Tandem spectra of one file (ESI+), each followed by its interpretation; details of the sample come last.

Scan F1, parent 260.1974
Large at m/z 84.082 [C5H10N+]	86.097 [C5H12N+]	260.197 [precursor].
Small at m/z 81.034 [C5H5O+]	85.085	129.103 [C6H13N2O+]	130.087 [C6H12NO2+]	147.113 [C6H15N2O2+]	214.145 [C11H20NO3+ (loss of CH6N2)]	243.171 [C12H23N2O3+ (loss of NH3)].
Which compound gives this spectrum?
Tentatively H-Lys-Leu-OH, CC(C)CC(NC(=O)C(N)CCCCN)C(=O)O or a related isomer (C12H25N3O3, [M+H]+). Class: Carboxylic acids and derivatives. RT 88 s.
Candidates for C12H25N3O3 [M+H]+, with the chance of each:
0.56 H-Lys-Leu-OH, CC(C)CC(NC(=O)C(N)CCCCN)C(=O)O
0.04 Lysyl-Isoleucine, CCC(C)C(NC(=O)C(N)CCCCN)C(=O)O
0.40 none of these

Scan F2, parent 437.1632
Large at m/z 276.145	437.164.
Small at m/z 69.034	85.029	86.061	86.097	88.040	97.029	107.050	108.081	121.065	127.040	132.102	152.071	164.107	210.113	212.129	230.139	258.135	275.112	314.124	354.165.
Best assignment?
Losses from the precursor: C6H10O5 to 275.112. Small ions: 164.107 C10H14NO+, 132.102 C6H14NO2+, 127.040 C6H7O3+, 121.065 C8H9O+, 108.081 C7H10N+, 107.050 C7H7O+, 97.029 C5H5O2+, 88.040 C3H6NO2+, 86.097 C5H12N+, 86.061 C4H8NO+, 85.029 C4H5O2+. RT 82 s.

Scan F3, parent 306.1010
Large at m/z 70.066 [C4H8N+]	85.029 [C4H5O2+]	121.065 [C8H9O+]	122.069	126.038 [C6H8NS+]	127.039 [C6H7O3+]	144.048 [C6H10NOS+]	145.051	219.175	306.103 [precursor].
Small at m/z 69.034 [C4H5O+]	71.086 [C5H11+]	84.082 [C5H10N+]	97.029 [C5H5O2+]	98.061 [C5H8NO+]	99.045 [C5H7O2+]	107.050 [C7H7O+]	126.055 [C6H8NO2+]	149.024 [C8H5O3+]	288.107	288.144	289.119.
Annotation?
Likely formula C12H19NO6S ([M+H]+, ion C12H20NO6S+). RT 89 s.
Candidates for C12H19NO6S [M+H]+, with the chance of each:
0.19 Cc1ncsc1CCOC1OC(CO)C(O)C(O)C1O (in silico)
0.81 none of these

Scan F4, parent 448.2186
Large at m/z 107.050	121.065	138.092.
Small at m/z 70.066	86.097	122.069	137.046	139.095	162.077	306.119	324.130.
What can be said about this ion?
Ranked ion formulas (unconfirmed): C20H34NO10+ (76% of fragment height). Under C20H34NO10+: main product ions: 324.130 C12H22NO9+, 306.119 C12H20NO8+, 162.077 C6H12NO4+, 137.046 C4H9O5+, 121.065 C8H9O+, 107.050 C7H7O+. RT 81 s.

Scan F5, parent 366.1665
Large at m/z 69.034 [C4H5O+]	70.066 [C4H8N+]	81.034 [C5H5O+]	85.029 [C4H5O2+]	97.029 [C5H5O2+]	98.061 [C5H8NO+]	109.029 [C6H5O2+]	121.065 [C8H9O+]	127.040 [C6H7O3+]	138.092 [C8H12NO+]	145.050 [C6H9O4+]	166.051 [C8H8NO3+]	187.061 [C8H11O5+]	205.072 [C8H13O6+]	229.082 [C9H13N2O5+]	234.099 [C9H16NO6+]	283.130 [C13H19N2O5+ (loss of C4H5NO)]	348.167.
Small at m/z 84.081 [C5H10N+]	87.045 [C4H7O2+]	99.045 [C5H7O2+]	107.050 [C7H7O+].
Which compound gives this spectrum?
Tentative composition C17H24N3O6+. This scan alone may not settle the call. RT 81 s.

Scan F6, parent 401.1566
Large at m/z 97.029 [C5H5O2+]	107.050 [C7H7O+]	121.065 [C8H9O+]	138.092 [C8H12NO+]	187.061 [C8H11O5+]	205.071 [C8H13O6+]	211.072 [C9H11N2O4+]	259.094 [C10H15N2O6+]	277.104 [C10H17N2O7+]	295.115 [C10H19N2O8+].
Small at m/z 69.034 [C4H5O+]	70.066 [C4H8N+]	81.034 [C5H5O+]	84.081 [C5H10N+]	85.029 [C4H5O2+]	87.056 [C3H7N2O+]	109.029 [C6H5O2+]	127.040 [C6H7O3+]	137.060 [C8H9O2+]	194.045 [C9H8NO4+]	240.123 [C12H18NO4+]	384.166.
Identity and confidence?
Tentative composition C17H25N2O9+. RT 81 s.

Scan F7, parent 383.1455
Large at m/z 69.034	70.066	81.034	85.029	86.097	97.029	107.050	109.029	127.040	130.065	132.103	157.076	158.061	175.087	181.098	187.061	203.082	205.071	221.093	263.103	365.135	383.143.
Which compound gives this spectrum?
Losses from the precursor: C6H10O5 to 221.093, C6H12O6 to 203.082. Small ions: 157.076 C10H9N2+, 132.103 C6H14NO2+, 130.065 C9H8N+, 127.040 C6H7O3+, 109.029 C6H5O2+, 107.050 C7H7O+, 97.029 C5H5O2+, 86.097 C5H12N+, 85.029 C4H5O2+, 81.034 C5H5O+. RT 88 s.

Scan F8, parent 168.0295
Large at m/z 140.035 [C6H6NO3+ (loss of CO)]	168.030 [precursor].
Small at m/z 94.029 [C5H4NO+ (loss of C2H2O3)]	97.029 [C5H5O2+ (loss of C2HNO2)]	112.040 [C5H6NO2+ (loss of C2O2)]	141.038.
Best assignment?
[M+H]+ of C7H5NO4; best candidate, uncertain: 2,6-Pyridinedicarboxylic acid, O=C(O)c1cccc(C(=O)O)n1. Class: Pyridines and derivatives. RT 88 s.
Candidates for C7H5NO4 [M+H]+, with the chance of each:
0.51 2,6-Pyridinedicarboxylic acid, O=C(O)c1cccc(C(=O)O)n1
0.05 6-formyl-5-hydroxypyridine-2-carboxylic acid, O=Cc1nc(C(=O)O)ccc1O
0.03 6-formyl-4-oxo-1H-pyridine-2-carboxylic acid, O=Cc1cc(=O)cc(C(=O)O)[nH]1
0.41 none of these

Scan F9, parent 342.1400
Large at m/z 69.034 [C4H5O+]	70.066	84.082	85.029 [C4H5O2+]	107.050 [C7H7O+]	127.039 [C6H7O3+]	137.060 [C8H9O2+]	145.050 [C6H9O4+]	152.071 [C8H10NO2+]	163.061 [C6H11O5+]	176.107 [C11H14NO+]	202.087	219.113	244.097	261.124	264.136	265.119	307.130	324.146	325.142.
Small at m/z 97.029 [C5H5O2+]	266.122.
What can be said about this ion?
Tentative composition C12H24NO10+. This spectrum alone may not be enough to confirm it. RT 86 s.

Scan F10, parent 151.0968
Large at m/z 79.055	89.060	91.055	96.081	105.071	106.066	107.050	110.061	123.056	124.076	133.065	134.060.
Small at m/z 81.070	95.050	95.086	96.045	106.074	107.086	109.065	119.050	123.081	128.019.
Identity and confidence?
Ion formula C6H15O4+; adduct and structure open. This ion alone may not settle the call. RT 85 s.

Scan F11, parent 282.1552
Large at m/z 85.029 [C4H5O2+]	121.065 [C8H9O+].
Small at m/z 93.070 [C7H9+]	97.029 [C5H5O2+]	122.069	127.039 [C6H7O3+]	145.050 [C6H9O4+]	150.078	162.076 [C6H12NO4+]	264.123.
What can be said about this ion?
Likely formula C11H20O7 ([M+NH4]+, ion C11H24NO7+). RT 85 s.
Candidates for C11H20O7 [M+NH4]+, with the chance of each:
0.06 CC(C)CC(=O)OC1OC(CO)C(O)C(O)C1O
0.06 CC(=CCOC1OC(CO)C(O)C(O)C1O)CO
0.88 none of these

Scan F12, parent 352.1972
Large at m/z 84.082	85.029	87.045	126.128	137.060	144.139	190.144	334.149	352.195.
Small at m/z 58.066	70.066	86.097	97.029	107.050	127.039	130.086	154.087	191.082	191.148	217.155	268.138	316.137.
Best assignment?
Ranked ion formulas (unconfirmed): C15H30NO8+ (71% of fragment height). Under C15H30NO8+: main product ions: 190.144 C9H20NO3+, 154.087 C8H12NO2+, 137.060 C8H9O2+, 127.039 C6H7O3+, 107.050 C7H7O+, 97.029 C5H5O2+, 87.045 C4H7O2+, 85.029 C4H5O2+. Losses from the precursor: C6H10O5 to 190.144. RT 86 s.

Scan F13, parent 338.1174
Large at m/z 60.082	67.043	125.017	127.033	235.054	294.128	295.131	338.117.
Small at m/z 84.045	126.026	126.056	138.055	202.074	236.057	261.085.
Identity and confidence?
Ranked ion formulas (unconfirmed): C15H20N3O4S+ (61% of fragment height). Losses from the precursor: CO2 to 294.128. Small ions: 126.056 C6H8NO2+. RT 88 s.

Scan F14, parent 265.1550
Large at m/z 87.045 [C4H7O2+]	98.061 [C5H8NO+]	116.071 [C5H10NO2+]	124.100	127.040 [C6H7O3+]	138.116	139.124 [C8H15N2+]	166.062	230.102	248.113	265.155 [precursor].
Small at m/z 59.050 [C3H7O+]	70.066 [C4H8N+]	86.061 [C4H8NO+]	97.029 [C5H5O2+]	97.077 [C5H9N2+]	137.108 [C8H13N2+]	140.127	149.035 [C7H5N2O2+]	182.082 [C9H12NO3+ (loss of C5H9N)]	194.082 [C10H12NO3+ (loss of C4H9N)]	222.113 [C12H16NO3+ (loss of C2H5N)].
Which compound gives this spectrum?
Tentative composition C14H21N2O3+. This ion alone may not settle the call. RT 80 s.

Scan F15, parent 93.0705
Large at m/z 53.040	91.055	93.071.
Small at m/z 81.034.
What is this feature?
Small ions: 91.055 C7H7+. RT 80 s.

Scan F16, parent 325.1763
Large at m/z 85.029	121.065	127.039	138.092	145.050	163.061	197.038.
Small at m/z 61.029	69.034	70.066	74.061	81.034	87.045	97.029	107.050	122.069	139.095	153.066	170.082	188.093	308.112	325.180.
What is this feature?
Ranked ion formulas (unconfirmed): C16H25N2O5+ (80% of fragment height). Small ions: 170.082 C8H12NO3+, 153.066 C7H9N2O2+, 138.092 C8H12NO+, 127.039 C6H7O3+, 121.065 C8H9O+, 107.050 C7H7O+, 97.029 C5H5O2+, 87.045 C4H7O2+, 85.029 C4H5O2+, 81.034 C5H5O+, 74.061 C3H8NO+, 70.066 C4H8N+. RT 80 s.

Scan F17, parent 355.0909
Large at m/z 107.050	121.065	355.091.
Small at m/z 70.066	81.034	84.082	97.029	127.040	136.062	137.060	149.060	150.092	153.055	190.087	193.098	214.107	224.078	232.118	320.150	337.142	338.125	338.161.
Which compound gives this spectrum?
Small ions: 153.055 C8H9O3+, 150.092 C9H12NO+, 136.062 C5H6N5+, 127.040 C6H7O3+, 121.065 C8H9O+, 107.050 C7H7O+, 97.029 C5H5O2+, 84.082 C5H10N+, 81.034 C5H5O+, 70.066 C4H8N+. RT 88 s.

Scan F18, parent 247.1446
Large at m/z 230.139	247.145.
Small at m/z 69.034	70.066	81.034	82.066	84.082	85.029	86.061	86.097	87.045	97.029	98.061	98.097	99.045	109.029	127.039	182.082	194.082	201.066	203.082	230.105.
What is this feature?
Ion formula C14H19N2O2+; adduct and structure open. This scan alone may not settle the call. RT 83 s.

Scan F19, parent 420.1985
Large at m/z 84.082 [C5H10N+]	97.029 [C5H5O2+]	129.103 [C6H13N2O+]	130.050 [C5H8NO3+]	195.113 [C10H15N2O2+]	197.129 [C10H17N2O2+]	208.061 [C10H10NO4+]	238.072	241.119 [C11H17N2O4+]	274.093 [C11H16NO7+]	384.178 [C17H26N3O7+ (loss of 2 H2O)]	402.188 [C17H28N3O8+ (loss of H2O)]	420.199 [precursor].
Small at m/z 84.045 [C4H6NO+]	86.061 [C4H8NO+]	167.119 [C9H15N2O+]	226.071 [C10H12NO5+]	239.104 [C11H15N2O4+]	256.082 [C11H14NO6+]	275.096	336.157 [C16H22N3O5+ (loss of CH8O4)]	403.191.
Which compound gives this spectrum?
Tentative composition C17H30N3O9+. Class: Carboxylic acids and derivatives. RT 82 s.

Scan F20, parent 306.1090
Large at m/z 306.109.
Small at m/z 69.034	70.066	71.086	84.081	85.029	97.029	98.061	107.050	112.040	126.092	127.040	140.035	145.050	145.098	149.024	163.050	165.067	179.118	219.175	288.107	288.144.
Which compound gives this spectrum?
Small ions: 140.035 C6H6NO3+, 127.040 C6H7O3+, 126.092 C7H12NO+, 112.040 C5H6NO2+, 107.050 C7H7O+, 98.061 C5H8NO+, 97.029 C5H5O2+, 85.029 C4H5O2+, 84.081 C5H10N+, 71.086 C5H11+, 70.066 C4H8N+, 69.034 C4H5O+. RT 84 s.

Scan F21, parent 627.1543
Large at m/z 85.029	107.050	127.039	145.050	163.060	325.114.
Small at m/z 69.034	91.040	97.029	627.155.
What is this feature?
Ranked ion formulas (unconfirmed): C25H32NaO17+ (95% of fragment height); C20H36O20P+ (95% of fragment height). The first would be C25H32O17 as [M+Na]+. Under C25H32NaO17+: fragment formulas: 325.114 C12H21O10+, 163.060 C6H11O5+, 145.050 C6H9O4+, 127.039 C6H7O3+, 107.050 C7H7O+, 97.029 C5H5O2+, 91.040 C3H7O3+, 85.029 C4H5O2+, 69.034 C4H5O+. RT 86 s.

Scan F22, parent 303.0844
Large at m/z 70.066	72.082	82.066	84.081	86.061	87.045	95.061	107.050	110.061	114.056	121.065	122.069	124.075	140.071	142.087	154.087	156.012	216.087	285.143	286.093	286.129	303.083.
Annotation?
Small ions: 154.087 C8H12NO2+, 142.087 C7H12NO2+, 140.071 C7H10NO2+, 121.065 C8H9O+, 114.056 C5H8NO2+, 110.061 C6H8NO+, 107.050 C7H7O+, 95.061 C5H7N2+, 87.045 C4H7O2+, 86.061 C4H8NO+, 84.081 C5H10N+, 82.066 C5H8N+, 72.082 C4H10N+. RT 85 s.

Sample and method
Organism or sample type: Cyrtopodium glutiniferum
MS platform: Q Exactive Plus
Preparation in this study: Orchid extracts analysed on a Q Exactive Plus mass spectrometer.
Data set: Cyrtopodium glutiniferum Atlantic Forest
